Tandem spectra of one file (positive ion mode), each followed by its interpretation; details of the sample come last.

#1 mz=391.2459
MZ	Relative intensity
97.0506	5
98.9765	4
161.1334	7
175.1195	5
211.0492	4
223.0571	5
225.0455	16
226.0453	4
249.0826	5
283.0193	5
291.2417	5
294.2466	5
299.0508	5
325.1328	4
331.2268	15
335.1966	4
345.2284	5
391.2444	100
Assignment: Ion formula probably C21H36NaO5+. Eluted at 502 s.

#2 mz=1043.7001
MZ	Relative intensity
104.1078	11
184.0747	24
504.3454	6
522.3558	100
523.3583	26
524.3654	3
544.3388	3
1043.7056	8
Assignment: Composition C52H105N2O14P2+; not identified further. Much of the strong signal is not assigned to this ion. Eluted at 448 s.

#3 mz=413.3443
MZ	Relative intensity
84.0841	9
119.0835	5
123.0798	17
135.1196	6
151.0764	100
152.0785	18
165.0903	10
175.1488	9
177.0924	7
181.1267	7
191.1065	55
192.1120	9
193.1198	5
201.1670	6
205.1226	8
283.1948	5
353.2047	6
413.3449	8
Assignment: [M+H]+ of C28H44O2; a weak lead is CC(C)=CCCC(C)CCCC(C)=CCCC1(C)CCc2cc(O)c(C)c(C)c2O1 or something close to it. Class: Prenol lipids. A better scan would help confirm this. Eluted at 499 s.
Fragment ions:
- 123.0798 C8H11O+
- 151.0764 C9H11O2+
- 175.1488 C13H19+
- 177.0924 C11H13O2+
- 191.1065 C12H15O2+
- 205.1226 C13H17O2+
- 413.3449 C28H45O2+ (precursor)
Structure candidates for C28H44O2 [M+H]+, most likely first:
- 0.28 CC(C)=CCCC(C)CCCC(C)=CCCC1(C)CCc2cc(O)c(C)c(C)c2O1
- 0.16 CC(=CCCC1(C)CCc2c(C)c(O)cc(C)c2O1)CCC=C(C)CCCC(C)C
- 0.03 C=CC(C(C)CCC=C(C)CCCC(C)C)C1(C)CCc2c(C)c(O)cc(C)c2O1
- 0.53 other

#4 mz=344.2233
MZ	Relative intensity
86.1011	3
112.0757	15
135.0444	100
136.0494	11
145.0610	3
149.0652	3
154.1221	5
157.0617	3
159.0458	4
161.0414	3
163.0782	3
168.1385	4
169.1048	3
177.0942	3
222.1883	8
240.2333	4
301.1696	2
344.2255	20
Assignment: Candidate ion formulas, none certain: C21H30NO3+ (45% of fragment height). The first would be C21H29NO3 as [M+H]+. Assuming C21H30NO3+: main product ions: 154.1221 C9H16NO+, 135.0444 C8H7O2+, 112.0757 C6H10NO+. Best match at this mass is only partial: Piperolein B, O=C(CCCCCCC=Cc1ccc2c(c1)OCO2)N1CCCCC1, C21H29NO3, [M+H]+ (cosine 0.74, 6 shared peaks). Eluted at 474 s.

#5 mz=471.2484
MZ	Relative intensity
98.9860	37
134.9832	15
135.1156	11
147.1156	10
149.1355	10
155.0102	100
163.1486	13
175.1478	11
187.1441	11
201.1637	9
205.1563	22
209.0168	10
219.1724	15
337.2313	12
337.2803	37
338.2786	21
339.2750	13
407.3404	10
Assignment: Ion C22H41NaO7P+, likely [M+Na]+ of C22H41O7P; structure open. A better scan would help confirm this. Eluted at 444 s.
Fragment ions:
- 163.1486 C12H19+
- 175.1478 C13H19+
- 201.1637 C15H21+
- 205.1563 C12H22NaO+
- 219.1724 C13H24NaO+
Structure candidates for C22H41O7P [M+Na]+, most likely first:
- 0.45 CCCCCC=CCC=CCCCCCCCC(=O)OCC(O)COP(=O)(O)OC
- 0.05 CCCCCC=CCC=CCCCCCCCC(=O)OC(CO)COP(=O)(O)OC (in silico)
- 0.50 other

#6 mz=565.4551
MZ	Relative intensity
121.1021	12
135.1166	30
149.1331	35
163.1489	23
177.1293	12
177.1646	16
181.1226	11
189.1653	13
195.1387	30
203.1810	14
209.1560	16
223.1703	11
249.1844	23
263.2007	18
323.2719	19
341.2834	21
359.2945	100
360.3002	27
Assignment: Low-mass fragments fit 163.1489 C12H19+, 149.1331 C11H17+, 135.1166 C10H15+, 121.1021 C9H13+. Eluted at 488 s.

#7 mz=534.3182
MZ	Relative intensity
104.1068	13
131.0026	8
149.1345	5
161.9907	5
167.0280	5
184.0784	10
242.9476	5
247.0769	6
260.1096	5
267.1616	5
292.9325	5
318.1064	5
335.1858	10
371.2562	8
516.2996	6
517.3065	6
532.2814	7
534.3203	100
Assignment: Composition C26H49NO8P+; not identified further. A better scan would help confirm this. Eluted at 493 s.

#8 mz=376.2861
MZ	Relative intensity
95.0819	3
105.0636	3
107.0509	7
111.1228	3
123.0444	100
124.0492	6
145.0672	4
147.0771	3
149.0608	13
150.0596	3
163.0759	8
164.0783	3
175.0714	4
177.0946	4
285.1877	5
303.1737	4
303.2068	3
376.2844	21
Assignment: Ion formula probably C23H38NO3+. A better scan would help confirm this. Eluted at 440 s.
Fragment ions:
- 123.0444 C7H7O2+
- 149.0608 C9H9O2+
- 163.0759 C10H11O2+
- 376.2844 C23H38NO3+ (precursor)

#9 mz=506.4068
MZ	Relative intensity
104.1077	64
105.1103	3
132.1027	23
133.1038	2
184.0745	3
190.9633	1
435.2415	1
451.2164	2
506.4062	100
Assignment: Low-mass fragments fit 132.1027 C6H14NO2+, 104.1077 C5H14NO+. Commonly read as 104.1077 (choline), though other structures fit. Candidate ion formulas, none certain: C27H56NO7+ (47% of fragment height). Eluted at 457 s.

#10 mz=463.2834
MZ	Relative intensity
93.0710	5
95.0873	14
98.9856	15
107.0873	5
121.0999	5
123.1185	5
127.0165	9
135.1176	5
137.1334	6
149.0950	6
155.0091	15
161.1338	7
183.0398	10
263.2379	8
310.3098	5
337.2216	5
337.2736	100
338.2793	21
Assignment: [M+H]+ of C23H43O7P; a weak lead is CCCCCC=CCC=CCCCCCCCC(=O)OCC(O)COP(=O)(O)OCC or something close to it. Another ion of the same compound would help confirm this. Eluted at 471 s.
Fragment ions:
- 93.0710 C7H9+
- 127.0165 C2H8O4P+
- 135.1176 C10H15+
- 137.1334 C10H17+
- 161.1338 C12H17+
- 263.2379 C18H31O+
- 337.2736 C21H37O3+ (loss of C2H7O4P)

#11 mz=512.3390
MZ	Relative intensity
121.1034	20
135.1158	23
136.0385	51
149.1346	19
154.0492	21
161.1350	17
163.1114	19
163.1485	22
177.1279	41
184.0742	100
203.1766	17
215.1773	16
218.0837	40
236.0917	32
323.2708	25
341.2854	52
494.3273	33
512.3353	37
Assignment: Mass differences fit H2O to 494.3273. Low-mass fragments fit 163.1485 C12H19+. Eluted at 470 s.

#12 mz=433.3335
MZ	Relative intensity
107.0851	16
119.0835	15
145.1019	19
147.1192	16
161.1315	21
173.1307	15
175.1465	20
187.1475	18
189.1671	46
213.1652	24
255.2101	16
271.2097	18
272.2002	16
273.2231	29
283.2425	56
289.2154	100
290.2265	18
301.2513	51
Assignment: Ion C27H45O4+, likely [M+H]+ of C27H44O4; structure open. A better scan would help confirm this. Eluted at 438 s.
Fragment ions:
- 107.0851 C8H11+
- 145.1019 C11H13+
- 187.1475 C14H19+
- 213.1652 C16H21+
- 255.2101 C19H27+ (loss of C8H18O4)
- 273.2231 C19H29O+ (loss of C8H16O3)
- 283.2425 C21H31+ (loss of C6H14O4)
- 289.2154 C19H29O2+ (loss of C8H16O2)

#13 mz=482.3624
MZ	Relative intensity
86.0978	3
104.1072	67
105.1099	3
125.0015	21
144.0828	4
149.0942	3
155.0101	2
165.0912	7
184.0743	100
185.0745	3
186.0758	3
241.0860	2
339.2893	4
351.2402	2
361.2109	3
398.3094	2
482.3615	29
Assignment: Tentatively the lipid LPC O-16:0 (C24H52NO6P, [M+H]+). Eluted at 445 s.
Fragment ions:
- 104.1072 C5H14NO+
- 165.0912 C10H13O2+
- 184.0743 C5H15NO4P+
- 339.2893 C21H39O3+ (loss of C3H14NO3P)
- 482.3615 C24H53NO6P+ (precursor)

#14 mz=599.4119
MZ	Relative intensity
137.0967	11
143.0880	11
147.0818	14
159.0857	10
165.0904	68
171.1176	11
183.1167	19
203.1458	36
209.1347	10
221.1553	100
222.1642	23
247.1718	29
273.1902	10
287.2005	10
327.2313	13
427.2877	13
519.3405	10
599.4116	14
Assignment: Ion formula probably C40H55O4+. Class: Prenol lipids. A better scan would help confirm this. Eluted at 491 s.
Fragment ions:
- 137.0967 C9H13O+
- 165.0904 C10H13O2+
- 171.1176 C13H15+
- 183.1167 C14H15+
- 221.1553 C14H21O2+
- 287.2005 C19H27O2+
- 327.2313 C22H31O2+
- 427.2877 C27H39O4+ (loss of C13H16)
- 599.4116 C40H55O4+ (precursor)

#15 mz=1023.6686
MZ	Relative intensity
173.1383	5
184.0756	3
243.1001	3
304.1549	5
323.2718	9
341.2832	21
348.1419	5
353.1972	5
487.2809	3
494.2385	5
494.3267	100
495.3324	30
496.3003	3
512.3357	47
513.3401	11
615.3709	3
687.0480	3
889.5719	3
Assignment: Ion formula probably C62H91N2O10+. Class: Steroids and steroid derivatives. Eluted at 495 s.
Fragment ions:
- 304.1549 C17H22NO4+
- 323.2718 C19H35N2O2+
- 341.2832 C24H37O+
- 353.1972 C19H29O6+
- 494.2385 C25H36NO9+
- 494.3267 C31H44NO4+

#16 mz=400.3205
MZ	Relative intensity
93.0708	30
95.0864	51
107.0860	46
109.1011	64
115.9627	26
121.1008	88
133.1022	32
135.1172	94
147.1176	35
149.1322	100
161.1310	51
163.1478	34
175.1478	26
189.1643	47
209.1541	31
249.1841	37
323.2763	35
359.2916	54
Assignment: Composition C26H42NO2+; not identified further. Class: Steroids and steroid derivatives. A better scan would help confirm this. Eluted at 467 s.
Fragment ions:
- 93.0708 C7H9+
- 95.0864 C7H11+
- 107.0860 C8H11+
- 109.1011 C8H13+
- 121.1008 C9H13+
- 133.1022 C10H13+
- 135.1172 C10H15+
- 147.1176 C11H15+
- 149.1322 C11H17+
- 163.1478 C12H19+
- 175.1478 C13H19+
- 189.1643 C14H21+
- 209.1541 C13H21O2+ (loss of C13H21N)
- 249.1841 C16H25O2+ (loss of C10H17N)

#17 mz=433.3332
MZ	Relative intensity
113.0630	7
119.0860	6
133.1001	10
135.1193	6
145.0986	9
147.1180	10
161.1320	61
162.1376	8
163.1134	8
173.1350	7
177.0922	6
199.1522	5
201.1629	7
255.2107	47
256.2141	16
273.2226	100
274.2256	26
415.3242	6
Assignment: Ion formula probably C27H45O4+. A better scan would help confirm this. Eluted at 482 s.
Fragment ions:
- 119.0860 C9H11+
- 147.1180 C11H15+
- 161.1320 C12H17+
- 177.0922 C11H13O2+
- 255.2107 C19H27+ (loss of C8H18O4)
- 273.2226 C19H29O+ (loss of C8H16O3)
Structure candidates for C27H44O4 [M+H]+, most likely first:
- 0.08 Gitogenin, CC1CCC2(OC1)OC1CC3C4CCC5CC(O)C(O)CC5(C)C4CCC3(C)C1C2C
- 0.06 5beta-spirostan-1beta,3alpha-diol, CC1CCC2(OC1)OC1CC3C4CCC5CC(O)CC(O)C5(C)C4CCC3(C)C1C2C
- 0.03 Rockogenin, CC1CCC2(OC1)OC1CC3C4CCC5CC(O)CCC5(C)C4CC(O)C3(C)C1C2C
- 0.03 Digalogenin, CC1CCC2(OC1)OC1C(O)C3C4CCC5CC(O)CCC5(C)C4CCC3(C)C1C2C
- 0.03 Chlorogenin, CC1CCC2(OC1)OC1CC3C4CC(O)C5CC(O)CCC5(C)C4CCC3(C)C1C2C
- 0.77 other

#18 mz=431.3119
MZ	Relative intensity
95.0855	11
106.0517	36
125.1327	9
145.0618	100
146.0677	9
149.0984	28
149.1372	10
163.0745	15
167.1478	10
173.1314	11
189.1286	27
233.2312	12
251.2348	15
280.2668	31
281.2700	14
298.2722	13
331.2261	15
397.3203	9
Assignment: Composition C22H43N2O6+; not identified further. A better scan would help confirm this. Eluted at 431 s.

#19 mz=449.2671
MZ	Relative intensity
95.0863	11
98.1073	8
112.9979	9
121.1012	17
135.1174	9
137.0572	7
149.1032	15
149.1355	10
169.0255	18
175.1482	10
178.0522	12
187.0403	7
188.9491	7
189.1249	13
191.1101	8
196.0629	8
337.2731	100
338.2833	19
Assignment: [M+H]+ of C22H41O7P; a weak lead is CCCCCC=CCC=CCCCCCCCC(=O)OCC(O)COP(=O)(O)OC or something close to it. Class: Glycerophospholipids. Eluted at 441 s.
Fragment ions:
- 95.0863 C7H11+
- 121.1012 C9H13+
- 135.1174 C10H15+
- 169.0255 C4H10O5P+
- 175.1482 C13H19+
- 187.0403 C11H7O3+
- 337.2731 C21H37O3+ (loss of CH5O4P)
Structure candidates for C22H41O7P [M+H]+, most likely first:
- 0.61 CCCCCC=CCC=CCCCCCCCC(=O)OCC(O)COP(=O)(O)OC
- 0.39 other

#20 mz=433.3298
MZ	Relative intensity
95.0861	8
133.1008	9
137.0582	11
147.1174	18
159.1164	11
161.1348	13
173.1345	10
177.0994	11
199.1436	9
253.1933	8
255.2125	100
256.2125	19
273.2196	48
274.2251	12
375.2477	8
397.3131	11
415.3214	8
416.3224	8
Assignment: Ion formula probably C27H45O4+. A better scan would help confirm this. Eluted at 459 s.
Fragment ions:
- 95.0861 C7H11+
- 133.1008 C10H13+
- 147.1174 C11H15+
- 159.1164 C12H15+
- 255.2125 C19H27+ (loss of C8H18O4)
- 397.3131 C27H41O2+ (loss of 2 H2O)
- 415.3214 C27H43O3+ (loss of H2O)
Structure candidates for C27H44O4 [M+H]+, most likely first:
- 0.25 Gitogenin, CC1CCC2(OC1)OC1CC3C4CCC5CC(O)C(O)CC5(C)C4CCC3(C)C1C2C
- 0.04 Rockogenin, CC1CCC2(OC1)OC1CC3C4CCC5CC(O)CCC5(C)C4CC(O)C3(C)C1C2C
- 0.03 Chlorogenin, CC1CCC2(OC1)OC1CC3C4CC(O)C5CC(O)CCC5(C)C4CCC3(C)C1C2C
- 0.03 5beta-spirostan-1beta,3alpha-diol, CC1CCC2(OC1)OC1CC3C4CCC5CC(O)CC(O)C5(C)C4CCC3(C)C1C2C
- 0.65 other

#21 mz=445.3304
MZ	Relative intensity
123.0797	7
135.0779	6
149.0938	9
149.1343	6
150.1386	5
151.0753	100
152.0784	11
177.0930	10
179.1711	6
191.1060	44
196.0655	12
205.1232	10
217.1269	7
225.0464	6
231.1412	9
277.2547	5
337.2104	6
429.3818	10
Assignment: Ion C28H45O4+, likely [M+H]+ of C28H44O4; structure open. A better scan would help confirm this. Eluted at 462 s.
Fragment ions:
- 151.0753 C9H11O2+
- 191.1060 C12H15O2+
- 205.1232 C13H17O2+
- 277.2547 C19H33O+ (loss of C9H12O3)

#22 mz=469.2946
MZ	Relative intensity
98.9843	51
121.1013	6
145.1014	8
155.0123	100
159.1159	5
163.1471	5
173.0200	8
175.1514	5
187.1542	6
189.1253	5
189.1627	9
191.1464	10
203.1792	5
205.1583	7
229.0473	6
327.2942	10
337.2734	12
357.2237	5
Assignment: Ion formula probably C22H46O8P+. A better scan would help confirm this. Eluted at 445 s.

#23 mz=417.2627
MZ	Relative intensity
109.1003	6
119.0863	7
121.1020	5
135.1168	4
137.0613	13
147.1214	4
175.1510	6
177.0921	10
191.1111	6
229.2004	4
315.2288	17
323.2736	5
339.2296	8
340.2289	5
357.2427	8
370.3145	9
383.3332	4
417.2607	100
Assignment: Ion formula probably C23H38NaO5+. Eluted at 470 s.

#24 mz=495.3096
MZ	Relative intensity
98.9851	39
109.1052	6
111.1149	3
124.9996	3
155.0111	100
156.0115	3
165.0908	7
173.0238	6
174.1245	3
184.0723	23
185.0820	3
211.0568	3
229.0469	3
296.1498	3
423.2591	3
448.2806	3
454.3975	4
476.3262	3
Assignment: Ion formula probably C24H48O8P+. Eluted at 475 s.
Fragment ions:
- 98.9851 H4O4P+
- 155.0111 C3H8O5P+
- 165.0908 C10H13O2+

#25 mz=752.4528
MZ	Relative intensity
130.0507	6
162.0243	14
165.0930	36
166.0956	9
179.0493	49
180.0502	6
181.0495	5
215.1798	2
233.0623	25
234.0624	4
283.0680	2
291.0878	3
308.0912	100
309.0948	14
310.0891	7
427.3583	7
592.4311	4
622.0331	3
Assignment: Ion C39H66N3O9S+, likely [M+H]+ of C39H65N3O9S; structure open. Eluted at 439 s.
Fragment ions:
- 130.0507 C5H8NO3+
- 162.0243 C8H6N2S+•
- 181.0495 C9H9O4+
- 427.3583 C29H47O2+

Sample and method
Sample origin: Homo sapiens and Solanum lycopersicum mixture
Acquired on: maXis
Material: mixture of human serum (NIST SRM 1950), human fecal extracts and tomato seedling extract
Extract: 70/30 methanol/water, SPE Oasis HLB
Serum percent: 25
Data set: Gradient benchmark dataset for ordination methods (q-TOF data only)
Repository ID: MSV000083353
